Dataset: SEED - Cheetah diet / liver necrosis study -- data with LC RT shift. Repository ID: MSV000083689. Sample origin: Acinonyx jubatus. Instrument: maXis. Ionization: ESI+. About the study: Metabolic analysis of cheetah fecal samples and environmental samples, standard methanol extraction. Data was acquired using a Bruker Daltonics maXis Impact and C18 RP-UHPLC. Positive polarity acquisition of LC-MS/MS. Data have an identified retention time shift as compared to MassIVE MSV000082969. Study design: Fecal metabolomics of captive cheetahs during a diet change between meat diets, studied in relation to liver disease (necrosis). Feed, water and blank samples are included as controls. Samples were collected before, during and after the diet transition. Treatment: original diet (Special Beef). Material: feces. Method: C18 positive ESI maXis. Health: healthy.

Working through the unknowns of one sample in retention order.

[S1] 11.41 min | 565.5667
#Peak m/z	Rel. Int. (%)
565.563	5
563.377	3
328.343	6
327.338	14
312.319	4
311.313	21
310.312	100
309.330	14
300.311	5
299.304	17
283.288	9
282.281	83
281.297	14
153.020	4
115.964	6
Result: Tentatively N-[2-(hexadecanoylamino)ethyl]octadecanamide, CCCCCCCCCCCCCCCCCC(=O)NCCNC(=O)CCCCCCCCCCCCCCC or a related isomer (C36H72N2O2, [M+H]+). A better scan would help confirm this. (p = 0.69).
Peak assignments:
- m/z 281.297 C18H37N2+
- m/z 282.281 C18H36NO+
- m/z 299.304 C18H39N2O+
- m/z 310.312 C20H40NO+
- m/z 327.338 C20H43N2O+
- m/z 565.563 precursor
Chance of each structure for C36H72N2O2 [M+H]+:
- N-[2-(hexadecanoylamino)ethyl]octadecanamide, CCCCCCCCCCCCCCCCCC(=O)NCCNC(=O)CCCCCCCCCCCCCCC: 0.69
- something else: 0.31

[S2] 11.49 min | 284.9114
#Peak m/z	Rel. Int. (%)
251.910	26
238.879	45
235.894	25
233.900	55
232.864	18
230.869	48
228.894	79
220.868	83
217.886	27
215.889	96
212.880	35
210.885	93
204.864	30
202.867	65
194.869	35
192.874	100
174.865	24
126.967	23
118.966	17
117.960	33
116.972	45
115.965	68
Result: Likely inorganic or metal-containing ion. A better scan would help confirm this. (p = 0.78)

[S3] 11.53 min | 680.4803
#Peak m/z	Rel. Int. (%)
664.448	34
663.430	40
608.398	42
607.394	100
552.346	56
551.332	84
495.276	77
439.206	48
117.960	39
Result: Best ion formula, uncertain: C42H67NO4P+. A better scan would help confirm this. (p = 0.81).
Peak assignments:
- m/z 439.206 C26H32O4P+
- m/z 551.332 C34H48O4P+ loss of C8H19N
- m/z 607.394 C38H56O4P+ loss of C4H11N
- m/z 664.448 C41H63NO4P+ loss of CH4
